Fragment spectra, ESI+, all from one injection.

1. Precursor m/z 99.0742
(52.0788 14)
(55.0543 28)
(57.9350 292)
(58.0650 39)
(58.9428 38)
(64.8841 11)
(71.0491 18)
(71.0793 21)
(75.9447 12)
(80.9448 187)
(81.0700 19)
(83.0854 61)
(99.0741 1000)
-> No annotation.

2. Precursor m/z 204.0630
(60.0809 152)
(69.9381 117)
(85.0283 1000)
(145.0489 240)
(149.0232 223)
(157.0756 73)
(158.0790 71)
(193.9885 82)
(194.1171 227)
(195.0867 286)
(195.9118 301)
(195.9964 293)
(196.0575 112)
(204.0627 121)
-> Small ions: 85.0283 C4H5O2+, 60.0809 C3H10N+.

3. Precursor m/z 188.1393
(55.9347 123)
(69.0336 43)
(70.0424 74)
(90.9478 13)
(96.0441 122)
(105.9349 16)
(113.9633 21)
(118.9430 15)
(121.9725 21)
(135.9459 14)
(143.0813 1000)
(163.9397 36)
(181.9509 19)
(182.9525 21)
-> Likely formula C8H17N3O2 ([M+H]+, ion C8H18N3O2+).
Peaks: 143.0813 = C6H11N2O2+ loss of C2H7N | 96.0441 = C5H6NO+ loss of C3H12N2O | 69.0336 = C4H5O+

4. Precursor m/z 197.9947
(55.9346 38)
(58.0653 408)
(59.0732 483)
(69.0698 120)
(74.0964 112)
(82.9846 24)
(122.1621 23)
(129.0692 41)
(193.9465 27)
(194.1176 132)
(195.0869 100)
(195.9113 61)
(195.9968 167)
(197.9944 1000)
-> Unknown.

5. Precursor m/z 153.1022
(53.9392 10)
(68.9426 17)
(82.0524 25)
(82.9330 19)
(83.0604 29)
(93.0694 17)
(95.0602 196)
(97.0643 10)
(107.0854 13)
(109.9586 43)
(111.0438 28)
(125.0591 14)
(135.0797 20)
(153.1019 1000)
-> Likely formula C8H12N2O ([M+H]+, ion C8H13N2O+).
Peaks: 153.1019 = C8H13N2O+ precursor | 95.0602 = C5H7N2+ loss of C3H6O | 93.0694 = C7H9+ loss of CH4N2O | 83.0604 = C4H7N2+ loss of C4H6O

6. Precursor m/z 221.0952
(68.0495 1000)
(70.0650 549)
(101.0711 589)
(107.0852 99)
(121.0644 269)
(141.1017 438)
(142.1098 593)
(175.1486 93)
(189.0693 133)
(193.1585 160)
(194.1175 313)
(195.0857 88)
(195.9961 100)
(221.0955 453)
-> Neutral losses: CH4O to 189.0693. Ranked ion formulas (unconfirmed): C8H17N2O3S+ (score 0.55, explains 63%). The first would be C8H16N2O3S as [M+H]+. Under C8H17N2O3S+: assigned ions: 189.0693 C7H13N2O2S+, 141.1017 C7H13N2O+, 121.0644 C8H9O+, 107.0852 C8H11+, 101.0711 C4H9N2O+, 70.0650 C4H8N+, 68.0495 C4H6N+.

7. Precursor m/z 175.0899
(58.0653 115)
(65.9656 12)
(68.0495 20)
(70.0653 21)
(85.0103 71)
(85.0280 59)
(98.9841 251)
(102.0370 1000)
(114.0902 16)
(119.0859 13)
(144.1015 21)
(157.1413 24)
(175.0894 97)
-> Likely formula C7H14N2OS ([M+H]+, ion C7H15N2OS+).
Peaks: 175.0894 = C7H15N2OS+ precursor | 102.0370 = C4H8NS+ loss of C3H7NO | 85.0103 = C4H5S+ loss of C3H10N2O | 58.0653 = C3H8N+

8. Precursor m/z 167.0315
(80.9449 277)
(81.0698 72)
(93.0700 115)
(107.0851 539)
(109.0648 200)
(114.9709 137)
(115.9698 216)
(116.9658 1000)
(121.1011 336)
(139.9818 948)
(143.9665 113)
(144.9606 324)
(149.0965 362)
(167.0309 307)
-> No annotation.

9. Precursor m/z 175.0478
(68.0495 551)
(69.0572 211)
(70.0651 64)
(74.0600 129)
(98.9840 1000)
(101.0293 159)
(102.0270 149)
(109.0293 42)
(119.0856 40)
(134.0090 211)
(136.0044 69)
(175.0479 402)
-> Tentative composition C7H8N2NaO2+.
Peaks: 175.0479 = C7H8N2NaO2+ precursor | 134.0090 = C4H3N2NaO2+• | 109.0293 = C6H5O2+ loss of CH3N2Na | 70.0651 = C4H8N+ | 68.0495 = C4H6N+
Candidates for C7H8N2O2 [M+Na]+, with the chance of each: 4-Amino-2-nitrotoluene, Cc1ccc(N)cc1[N+](=O)[O-]: 12% | other: 88%

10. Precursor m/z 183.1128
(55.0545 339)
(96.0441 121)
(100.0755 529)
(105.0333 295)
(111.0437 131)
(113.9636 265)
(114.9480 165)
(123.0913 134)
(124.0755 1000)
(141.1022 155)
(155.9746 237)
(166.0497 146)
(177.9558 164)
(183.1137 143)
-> Likely formula C9H14N2O2 ([M+H]+, ion C9H15N2O2+).
Peaks: 183.1137 = C9H15N2O2+ precursor | 141.1022 = C7H13N2O+ loss of C2H2O | 124.0755 = C7H10NO+ loss of C2H5NO | 123.0913 = C7H11N2+ loss of C2H4O2 | 111.0437 = C6H7O2+ loss of C3H8N2 | 105.0333 = C7H5O+ loss of C2H10N2O | 100.0755 = C5H10NO+ loss of C4H5NO | 96.0441 = C5H6NO+ loss of C4H9NO | 55.0545 = C4H7+
Candidates for C9H14N2O2 [M+H]+, with the chance of each: N-Acetylnorloline, CC(=O)NC1C2CN3CCC(O2)C13: 7% | CC(=O)NCCCN1CC=CC1=O (in silico): 5% | N-Formylloline, CN(C=O)C1C2CN3CCC(O2)C13: 4% | other: 84%

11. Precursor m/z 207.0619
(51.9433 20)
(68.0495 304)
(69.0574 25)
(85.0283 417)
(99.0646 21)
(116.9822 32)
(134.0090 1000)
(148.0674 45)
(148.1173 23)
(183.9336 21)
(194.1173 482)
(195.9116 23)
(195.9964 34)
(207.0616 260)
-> Small ions: 85.0283 C4H5O2+.

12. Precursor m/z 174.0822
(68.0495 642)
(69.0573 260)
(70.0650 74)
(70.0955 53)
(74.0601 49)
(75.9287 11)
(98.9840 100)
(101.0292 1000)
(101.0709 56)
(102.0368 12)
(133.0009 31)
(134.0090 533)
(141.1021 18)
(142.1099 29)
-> Small ions: 101.0709 C4H9N2O+.

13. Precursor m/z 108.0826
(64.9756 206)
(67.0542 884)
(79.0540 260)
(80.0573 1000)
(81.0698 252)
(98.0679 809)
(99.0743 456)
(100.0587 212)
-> Small ions: 81.0698 C6H9+, 67.0542 C5H7+.

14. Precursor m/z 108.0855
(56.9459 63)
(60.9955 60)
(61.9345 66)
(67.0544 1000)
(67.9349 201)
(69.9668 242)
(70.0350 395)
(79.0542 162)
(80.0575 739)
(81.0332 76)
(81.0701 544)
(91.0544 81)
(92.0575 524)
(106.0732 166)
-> Unassigned.

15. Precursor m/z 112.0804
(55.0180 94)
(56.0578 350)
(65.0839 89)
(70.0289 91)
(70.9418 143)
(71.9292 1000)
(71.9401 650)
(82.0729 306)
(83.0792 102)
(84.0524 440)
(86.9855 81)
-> No confident match or formula.

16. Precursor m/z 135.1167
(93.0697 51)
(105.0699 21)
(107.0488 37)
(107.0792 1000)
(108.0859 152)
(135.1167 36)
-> The ion is C10H15+. Much of the strong signal is not assigned to this ion.

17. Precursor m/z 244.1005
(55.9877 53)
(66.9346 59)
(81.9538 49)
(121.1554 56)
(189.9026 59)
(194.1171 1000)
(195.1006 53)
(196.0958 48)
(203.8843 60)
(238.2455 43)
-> Ranked ion formulas (unconfirmed): C11H18NO3S+ (score 0.10, explains 33%).

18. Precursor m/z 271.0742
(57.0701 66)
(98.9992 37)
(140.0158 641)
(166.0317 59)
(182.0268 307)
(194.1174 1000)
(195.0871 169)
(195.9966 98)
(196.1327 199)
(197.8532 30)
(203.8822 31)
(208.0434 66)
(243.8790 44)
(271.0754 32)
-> Tentative composition C11H15N2O4S+. This spectrum alone may not be enough to confirm it. Much of the strong signal is not assigned to this ion.

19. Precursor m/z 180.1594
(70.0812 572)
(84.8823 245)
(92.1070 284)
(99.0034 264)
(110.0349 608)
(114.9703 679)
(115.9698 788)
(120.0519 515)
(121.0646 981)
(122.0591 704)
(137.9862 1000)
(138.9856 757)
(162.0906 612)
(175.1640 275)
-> Unknown.

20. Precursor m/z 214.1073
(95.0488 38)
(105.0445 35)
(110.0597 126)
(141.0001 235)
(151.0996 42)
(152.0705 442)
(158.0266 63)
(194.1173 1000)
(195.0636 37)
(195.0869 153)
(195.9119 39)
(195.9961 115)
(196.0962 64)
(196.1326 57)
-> The ion is C10H16NO4+. Much of the strong signal is not assigned to this ion.

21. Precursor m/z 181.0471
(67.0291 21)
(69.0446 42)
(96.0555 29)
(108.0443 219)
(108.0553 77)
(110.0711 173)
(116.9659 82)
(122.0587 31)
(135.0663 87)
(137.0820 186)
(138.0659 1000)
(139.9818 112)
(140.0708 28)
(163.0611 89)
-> Small ions: 110.0711 C5H8N3+, 108.0553 C5H6N3+, 108.0443 C6H6NO+.

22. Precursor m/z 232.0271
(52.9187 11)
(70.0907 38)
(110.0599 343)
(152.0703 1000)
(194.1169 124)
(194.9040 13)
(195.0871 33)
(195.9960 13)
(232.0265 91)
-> Tentatively Paracetamol sulfate, CC(=O)Nc1ccc(OS(=O)(=O)O)cc1 (C8H9NO5S, [M+H]+).
Peaks: 232.0265 = C8H10NO5S+ precursor | 152.0703 = C8H10NO2+ loss of SO3 | 110.0599 = C6H8NO+
Candidates for C8H9NO5S [M+H]+, with the chance of each: Paracetamol sulfate, CC(=O)Nc1ccc(OS(=O)(=O)O)cc1: 64% | other: 36%

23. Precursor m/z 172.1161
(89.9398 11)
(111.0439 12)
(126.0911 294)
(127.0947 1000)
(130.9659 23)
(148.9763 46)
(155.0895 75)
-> Neutral losses: CH3NO to 127.0947.

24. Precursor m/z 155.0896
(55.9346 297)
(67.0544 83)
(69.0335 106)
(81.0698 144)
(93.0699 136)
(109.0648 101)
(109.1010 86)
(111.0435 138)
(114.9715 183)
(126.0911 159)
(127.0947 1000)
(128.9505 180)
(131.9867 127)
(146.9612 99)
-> Neutral losses: CO to 127.0947. Small ions: 109.1010 C8H13+, 93.0699 C7H9+, 81.0698 C6H9+, 67.0544 C5H7+.

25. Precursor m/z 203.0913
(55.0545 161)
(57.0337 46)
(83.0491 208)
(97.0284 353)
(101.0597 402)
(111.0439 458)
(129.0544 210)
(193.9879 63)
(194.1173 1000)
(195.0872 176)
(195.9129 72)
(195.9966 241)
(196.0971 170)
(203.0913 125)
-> Tentative composition C9H15O5+.
Peaks: 203.0913 = C9H15O5+ precursor | 129.0544 = C6H9O3+ loss of C3H6O2 | 111.0439 = C6H7O2+ loss of C3H8O3 | 101.0597 = C5H9O2+ | 97.0284 = C5H5O2+ | 83.0491 = C5H7O+ | 57.0337 = C3H5O+ | 55.0545 = C4H7+

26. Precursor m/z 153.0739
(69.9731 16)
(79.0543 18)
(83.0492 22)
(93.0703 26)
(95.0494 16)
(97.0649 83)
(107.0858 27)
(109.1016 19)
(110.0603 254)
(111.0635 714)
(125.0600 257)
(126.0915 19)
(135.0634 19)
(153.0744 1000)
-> Neutral losses: C2H2O to 111.0635.

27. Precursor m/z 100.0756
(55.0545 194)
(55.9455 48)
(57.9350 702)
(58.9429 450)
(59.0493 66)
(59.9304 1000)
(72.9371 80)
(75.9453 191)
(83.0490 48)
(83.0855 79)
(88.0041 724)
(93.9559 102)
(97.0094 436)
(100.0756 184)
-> Tentative composition C5H10NO+. Much of the strong signal is not assigned to this ion.

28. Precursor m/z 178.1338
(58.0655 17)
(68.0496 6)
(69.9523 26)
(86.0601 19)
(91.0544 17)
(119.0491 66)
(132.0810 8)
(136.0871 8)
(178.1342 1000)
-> Tentative composition C10H16N3+.

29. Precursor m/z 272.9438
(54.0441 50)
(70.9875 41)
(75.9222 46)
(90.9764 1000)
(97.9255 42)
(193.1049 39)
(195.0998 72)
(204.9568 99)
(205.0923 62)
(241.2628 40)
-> Reads as inorganic or metal-containing ion.
